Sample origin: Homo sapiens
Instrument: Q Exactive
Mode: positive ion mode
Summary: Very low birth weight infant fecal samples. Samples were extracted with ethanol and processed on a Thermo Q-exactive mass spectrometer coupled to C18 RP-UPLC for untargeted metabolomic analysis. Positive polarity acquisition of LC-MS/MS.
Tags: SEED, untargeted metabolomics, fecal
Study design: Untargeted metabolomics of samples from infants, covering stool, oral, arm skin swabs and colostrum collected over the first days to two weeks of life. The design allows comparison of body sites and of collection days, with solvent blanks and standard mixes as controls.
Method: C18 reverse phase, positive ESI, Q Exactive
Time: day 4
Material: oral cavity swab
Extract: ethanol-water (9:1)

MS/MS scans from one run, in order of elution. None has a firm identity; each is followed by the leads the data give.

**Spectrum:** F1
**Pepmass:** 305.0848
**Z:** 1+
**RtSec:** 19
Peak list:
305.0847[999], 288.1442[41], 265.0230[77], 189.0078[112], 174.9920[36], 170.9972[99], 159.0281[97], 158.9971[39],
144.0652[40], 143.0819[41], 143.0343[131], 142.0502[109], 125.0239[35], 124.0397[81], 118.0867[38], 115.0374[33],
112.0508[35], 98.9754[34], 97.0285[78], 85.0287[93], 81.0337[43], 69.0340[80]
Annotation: Best ion formula, uncertain: C10H18NaO9+. This scan alone may not settle the call.

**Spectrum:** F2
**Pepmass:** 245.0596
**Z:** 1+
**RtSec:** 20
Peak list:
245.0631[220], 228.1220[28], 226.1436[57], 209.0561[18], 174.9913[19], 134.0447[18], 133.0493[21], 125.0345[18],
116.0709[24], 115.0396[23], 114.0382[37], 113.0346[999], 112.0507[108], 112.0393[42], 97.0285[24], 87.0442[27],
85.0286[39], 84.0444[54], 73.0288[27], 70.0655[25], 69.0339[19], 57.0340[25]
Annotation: Fragments with one fitting formula: 113.0346 C4H5N2O2+, 84.0444 C4H6NO+. Formula candidates: C9H13N2O4S+ (score 0.47, explains 80%).

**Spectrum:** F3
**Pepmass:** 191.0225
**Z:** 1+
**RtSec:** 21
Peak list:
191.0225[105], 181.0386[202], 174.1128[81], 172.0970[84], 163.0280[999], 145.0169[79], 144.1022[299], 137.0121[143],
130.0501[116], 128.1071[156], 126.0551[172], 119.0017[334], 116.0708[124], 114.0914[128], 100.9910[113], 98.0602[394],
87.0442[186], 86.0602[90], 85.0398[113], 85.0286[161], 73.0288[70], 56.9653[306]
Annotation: Likely calcium adduct ion: CaC5H11O5+. (p = 0.58)

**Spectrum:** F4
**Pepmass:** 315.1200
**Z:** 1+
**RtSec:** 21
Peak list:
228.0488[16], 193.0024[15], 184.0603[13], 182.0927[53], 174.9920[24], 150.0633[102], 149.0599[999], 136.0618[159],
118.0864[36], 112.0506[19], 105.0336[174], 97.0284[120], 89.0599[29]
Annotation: Unknown.

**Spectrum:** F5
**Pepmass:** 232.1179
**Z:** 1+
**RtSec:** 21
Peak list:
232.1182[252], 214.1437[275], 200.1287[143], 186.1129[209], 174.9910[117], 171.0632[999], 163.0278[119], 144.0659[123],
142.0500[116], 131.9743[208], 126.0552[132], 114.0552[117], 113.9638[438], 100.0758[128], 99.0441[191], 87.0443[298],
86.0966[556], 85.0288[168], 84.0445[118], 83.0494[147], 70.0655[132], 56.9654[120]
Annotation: Best ion formula, uncertain: C10H18NO5+. (p = 0.83).
Fragment ions: 70.0655 = C4H8N+; 83.0494 = C5H7O+; 84.0445 = C4H6NO+; 85.0288 = C4H5O2+; 86.0966 = C5H12N+; 87.0443 = C4H7O2+; 99.0441 = C5H7O2+; 100.0758 = C5H10NO+; 114.0552 = C5H8NO2+; 126.0552 = C6H8NO2+; 142.0500 = C6H8NO3+ (C4H10O2 lost); 144.0659 = C6H10NO3+ (C4H8O2 lost); 186.1129 = C9H16NO3+ (CH2O2 lost); 232.1182 = C10H18NO5+ (precursor)

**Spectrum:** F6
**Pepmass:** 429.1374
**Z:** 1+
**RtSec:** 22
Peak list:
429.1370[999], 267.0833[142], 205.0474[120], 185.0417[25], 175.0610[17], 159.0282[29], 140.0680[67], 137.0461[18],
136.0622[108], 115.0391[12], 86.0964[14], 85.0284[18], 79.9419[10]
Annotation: Tentatively COc1cc(C(O)C(O)CO)cc(OC)c1OC1OC(CO)C(O)C(O)C1O or a related isomer (C17H26O11, [M+Na]+). (p = 0.66).
Chance of each structure for C17H26O11 [M+Na]+: COc1cc(C(O)C(O)CO)cc(OC)c1OC1OC(CO)C(O)C(O)C1O (0.66); COc1cc(C(O)C(O)COC2OC(CO)C(O)C(O)C2O)cc(OC)c1O (0.03); something else (0.31)
Fragment ions: 85.0284 = C4H5O2+; 115.0391 = C5H7O3+; 159.0282 = C6H7O5+; 175.0610 = C7H11O5+; 185.0417 = C6H10NaO5+; 205.0474 = C9H10NaO4+; 267.0833 = C11H16NaO6+; 429.1370 = C17H26NaO11+ (precursor)

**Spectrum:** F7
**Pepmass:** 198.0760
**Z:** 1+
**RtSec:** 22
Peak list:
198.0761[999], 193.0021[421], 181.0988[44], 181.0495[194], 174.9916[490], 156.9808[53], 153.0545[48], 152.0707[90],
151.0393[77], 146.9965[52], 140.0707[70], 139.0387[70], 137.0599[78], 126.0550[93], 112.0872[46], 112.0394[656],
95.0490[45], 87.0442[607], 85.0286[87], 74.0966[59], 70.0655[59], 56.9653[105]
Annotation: Likely calcium adduct ion: CaC3H16N3O4+. (p = 0.56)

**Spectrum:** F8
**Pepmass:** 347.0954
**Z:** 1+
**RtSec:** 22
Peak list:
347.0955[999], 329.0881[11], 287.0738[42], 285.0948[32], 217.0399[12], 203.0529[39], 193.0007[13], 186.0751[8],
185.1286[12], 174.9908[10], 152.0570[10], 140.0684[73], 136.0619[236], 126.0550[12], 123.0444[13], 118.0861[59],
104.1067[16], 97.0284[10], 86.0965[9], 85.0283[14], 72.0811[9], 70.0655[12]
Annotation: Best ion formula, uncertain: C12H20NaO10+. This scan alone may not settle the call.

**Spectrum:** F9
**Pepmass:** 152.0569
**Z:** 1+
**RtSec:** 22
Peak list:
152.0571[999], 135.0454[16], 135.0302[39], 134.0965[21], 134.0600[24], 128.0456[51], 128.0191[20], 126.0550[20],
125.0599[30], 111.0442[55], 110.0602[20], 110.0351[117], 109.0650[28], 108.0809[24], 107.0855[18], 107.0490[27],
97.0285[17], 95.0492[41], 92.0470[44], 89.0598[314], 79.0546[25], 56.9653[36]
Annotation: Composition C5H6N5O+; not identified further.

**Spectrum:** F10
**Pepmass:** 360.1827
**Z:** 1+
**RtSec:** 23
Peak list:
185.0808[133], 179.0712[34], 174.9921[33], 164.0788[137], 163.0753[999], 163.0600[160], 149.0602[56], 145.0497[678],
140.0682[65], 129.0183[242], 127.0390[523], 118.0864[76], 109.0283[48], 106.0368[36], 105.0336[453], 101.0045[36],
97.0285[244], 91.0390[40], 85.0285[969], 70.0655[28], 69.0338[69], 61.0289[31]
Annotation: Best ion formula, uncertain: C20H26NO5+. This scan alone may not settle the call. (p = 0.68).
Chance of each structure for C20H22O5 [M+NH4]+: Di(propylene glycol) dibenzoate, CC(COCC(C)OC(=O)c1ccccc1)OC(=O)c1ccccc1 (0.20); 2-(2-benzoyloxypropoxy)propyl benzoate, CC(COC(=O)c1ccccc1)OCC(C)OC(=O)c1ccccc1 (0.10); 2-(1-benzoyloxypropan-2-yloxy)propyl benzoate, CC(COC(=O)c1ccccc1)OC(C)COC(=O)c1ccccc1 (0.06); 3-(3-benzoyloxypropoxy)propyl benzoate, O=C(OCCCOCCCOC(=O)c1ccccc1)c1ccccc1 (0.03); something else (0.61)
Fragment ions: 69.0338 = C4H5O+; 85.0285 = C4H5O2+; 91.0390 = C3H7O3+; 97.0285 = C5H5O2+; 105.0336 = C7H5O+; 109.0283 = C6H5O2+; 127.0390 = C6H7O3+; 129.0183 = C5H5O4+; 145.0497 = C6H9O4+; 149.0602 = C9H9O2+; 163.0600 = C6H11O5+; 163.0753 = C10H11O2+; 185.0808 = C9H13O4+

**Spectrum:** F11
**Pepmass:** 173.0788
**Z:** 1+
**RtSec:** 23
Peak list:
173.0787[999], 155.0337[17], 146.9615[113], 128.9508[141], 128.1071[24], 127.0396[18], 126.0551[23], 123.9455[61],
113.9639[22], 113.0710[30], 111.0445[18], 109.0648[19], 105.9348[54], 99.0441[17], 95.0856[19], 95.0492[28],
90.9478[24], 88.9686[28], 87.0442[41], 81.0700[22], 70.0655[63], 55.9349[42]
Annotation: Fragments with one fitting formula: 127.0396 C6H7O3+, 113.0710 C5H9N2O+, 70.0655 C4H8N+. Possible markers: 70.0655 (proline immonium).

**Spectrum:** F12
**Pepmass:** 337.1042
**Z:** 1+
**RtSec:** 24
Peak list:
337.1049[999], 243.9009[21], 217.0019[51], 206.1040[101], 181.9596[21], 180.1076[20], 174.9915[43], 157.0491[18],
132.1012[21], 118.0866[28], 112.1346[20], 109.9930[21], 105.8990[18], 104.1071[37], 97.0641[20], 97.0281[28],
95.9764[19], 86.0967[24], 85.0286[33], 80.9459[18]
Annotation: Fragments with one fitting formula: 118.0866 C5H12NO2+, 104.1071 C5H14NO+, 86.0967 C5H12N+, 85.0286 C4H5O2+. Possible markers: 104.1071 (choline), 86.0967 (leucine or isoleucine immonium).

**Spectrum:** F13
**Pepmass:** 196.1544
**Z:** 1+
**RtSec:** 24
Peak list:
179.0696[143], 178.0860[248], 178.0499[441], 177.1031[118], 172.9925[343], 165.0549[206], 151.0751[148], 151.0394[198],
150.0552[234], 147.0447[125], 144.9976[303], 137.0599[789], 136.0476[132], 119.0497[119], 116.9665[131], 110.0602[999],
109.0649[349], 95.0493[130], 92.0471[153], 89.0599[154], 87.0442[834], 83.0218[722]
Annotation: Composition C8H22NO4+; not identified further. This scan alone may not settle the call.

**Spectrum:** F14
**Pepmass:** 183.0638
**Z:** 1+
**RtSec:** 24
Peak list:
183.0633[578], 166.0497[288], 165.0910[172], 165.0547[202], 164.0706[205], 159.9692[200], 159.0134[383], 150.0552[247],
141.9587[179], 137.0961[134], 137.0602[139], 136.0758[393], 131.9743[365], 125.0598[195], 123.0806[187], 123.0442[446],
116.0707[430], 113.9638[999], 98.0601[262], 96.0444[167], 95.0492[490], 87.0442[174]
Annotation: Best ion formula, uncertain: C7H12NaO4+. Another ion of the same compound would help confirm this. Much of the strong signal is not assigned to this ion.

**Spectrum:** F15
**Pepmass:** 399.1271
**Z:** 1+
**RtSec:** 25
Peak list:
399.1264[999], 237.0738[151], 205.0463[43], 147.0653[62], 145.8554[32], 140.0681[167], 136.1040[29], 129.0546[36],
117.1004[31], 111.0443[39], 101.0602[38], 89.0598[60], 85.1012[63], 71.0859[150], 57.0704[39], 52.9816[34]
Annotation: Ion C16H24NaO10+, likely [M+Na]+ of C16H24O10; structure open. This scan alone may not settle the call. (p = 0.90).
Fragment ions: 57.0704 = C4H9+; 71.0859 = C5H11+; 85.1012 = C6H13+; 89.0598 = C4H9O2+; 101.0602 = C5H9O2+; 111.0443 = C6H7O2+; 129.0546 = C6H9O3+; 147.0653 = C6H11O4+; 205.0463 = C9H10NaO4+; 237.0738 = C10H14NaO5+; 399.1264 = C16H24NaO10+ (precursor)

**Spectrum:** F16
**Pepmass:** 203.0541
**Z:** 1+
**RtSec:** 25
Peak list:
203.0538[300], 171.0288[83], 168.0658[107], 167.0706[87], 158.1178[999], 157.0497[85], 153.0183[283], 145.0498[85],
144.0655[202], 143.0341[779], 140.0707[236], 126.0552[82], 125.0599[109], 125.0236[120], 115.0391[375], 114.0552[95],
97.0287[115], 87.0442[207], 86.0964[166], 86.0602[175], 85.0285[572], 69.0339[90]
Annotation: Precursor loses C2H4O2 to 143.0341. Fragments with one fitting formula: 115.0391 C5H7O3+, 97.0287 C5H5O2+, 87.0442 C4H7O2+, 85.0285 C4H5O2+, 69.0339 C4H5O+.

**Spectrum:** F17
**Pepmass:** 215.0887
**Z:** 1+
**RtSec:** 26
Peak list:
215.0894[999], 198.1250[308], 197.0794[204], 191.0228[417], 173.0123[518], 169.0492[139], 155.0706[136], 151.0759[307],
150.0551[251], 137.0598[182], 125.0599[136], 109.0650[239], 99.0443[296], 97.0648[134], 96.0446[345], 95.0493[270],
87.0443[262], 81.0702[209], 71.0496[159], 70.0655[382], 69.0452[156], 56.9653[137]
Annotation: Precursor loses H2O to 197.0794. Fragments with one fitting formula: 87.0443 C4H7O2+, 71.0496 C4H7O+.

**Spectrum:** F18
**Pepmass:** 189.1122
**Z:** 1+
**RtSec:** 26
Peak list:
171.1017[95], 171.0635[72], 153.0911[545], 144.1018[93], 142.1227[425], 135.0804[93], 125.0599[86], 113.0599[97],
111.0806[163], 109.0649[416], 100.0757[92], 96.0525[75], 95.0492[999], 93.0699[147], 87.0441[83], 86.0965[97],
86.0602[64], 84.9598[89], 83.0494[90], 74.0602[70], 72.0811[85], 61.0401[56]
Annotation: Ion C9H17O4+, likely [M+H]+ of C9H16O4; structure open. (p = 0.80).
Fragment ions: 83.0494 = C5H7O+; 87.0441 = C4H7O2+; 93.0699 = C7H9+ (C2H8O4 lost); 95.0492 = C6H7O+ (C3H10O3 lost); 109.0649 = C7H9O+ (C2H8O3 lost); 111.0806 = C7H11O+ (C2H6O3 lost); 113.0599 = C6H9O2+ (C3H8O2 lost); 125.0599 = C7H9O2+ (C2H8O2 lost); 135.0804 = C9H11O+ (3 H2O lost); 153.0911 = C9H13O2+ (2 H2O lost); 171.1017 = C9H15O3+ (H2O lost)

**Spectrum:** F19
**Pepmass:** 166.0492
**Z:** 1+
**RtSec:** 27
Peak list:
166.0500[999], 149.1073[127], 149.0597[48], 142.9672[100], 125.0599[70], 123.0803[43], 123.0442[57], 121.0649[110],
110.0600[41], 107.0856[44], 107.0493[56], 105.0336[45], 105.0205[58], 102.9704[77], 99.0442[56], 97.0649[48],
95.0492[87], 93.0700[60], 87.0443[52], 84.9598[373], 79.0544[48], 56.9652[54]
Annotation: Best ion formula, uncertain: C8H8NO3+. This scan alone may not settle the call.

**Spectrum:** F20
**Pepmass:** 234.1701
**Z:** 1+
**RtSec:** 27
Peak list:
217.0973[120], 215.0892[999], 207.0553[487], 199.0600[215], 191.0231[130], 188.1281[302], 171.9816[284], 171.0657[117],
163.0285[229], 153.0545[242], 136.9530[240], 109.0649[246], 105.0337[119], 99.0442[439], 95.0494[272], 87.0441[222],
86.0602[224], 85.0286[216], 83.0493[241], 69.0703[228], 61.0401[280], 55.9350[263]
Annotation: Best ion formula, uncertain: C11H24NO4+. This scan alone may not settle the call.

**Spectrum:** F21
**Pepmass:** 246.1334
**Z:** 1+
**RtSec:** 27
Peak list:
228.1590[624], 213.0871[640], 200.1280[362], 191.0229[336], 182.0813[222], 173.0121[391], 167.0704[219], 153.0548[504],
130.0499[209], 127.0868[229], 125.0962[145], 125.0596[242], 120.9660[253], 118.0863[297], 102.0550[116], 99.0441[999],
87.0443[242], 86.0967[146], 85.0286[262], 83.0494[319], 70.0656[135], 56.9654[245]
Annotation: Best ion formula, uncertain: C11H20NO5+. (p = 0.84).
Fragment ions: 70.0656 = C4H8N+; 83.0494 = C5H7O+; 85.0286 = C4H5O2+; 86.0967 = C5H12N+; 87.0443 = C4H7O2+; 99.0441 = C5H7O2+; 102.0550 = C4H8NO2+; 118.0863 = C5H12NO2+; 125.0596 = C7H9O2+; 130.0499 = C5H8NO3+; 153.0548 = C8H9O3+ (C3H11NO2 lost); 167.0704 = C9H11O3+ (C2H9NO2 lost); 182.0813 = C9H12NO3+ (C2H8O2 lost); 200.1280 = C10H18NO3+ (CH2O2 lost)

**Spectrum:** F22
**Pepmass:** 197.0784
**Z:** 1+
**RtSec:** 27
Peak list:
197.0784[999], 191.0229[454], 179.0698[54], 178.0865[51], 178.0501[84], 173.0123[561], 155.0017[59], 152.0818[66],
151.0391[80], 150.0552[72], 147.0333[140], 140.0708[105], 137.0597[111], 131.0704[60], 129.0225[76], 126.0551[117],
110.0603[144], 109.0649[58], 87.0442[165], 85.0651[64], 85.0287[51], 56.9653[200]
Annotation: Best ion formula, uncertain: C8H14NaO4+. This scan alone may not settle the call. Much of the strong signal is not assigned to this ion.
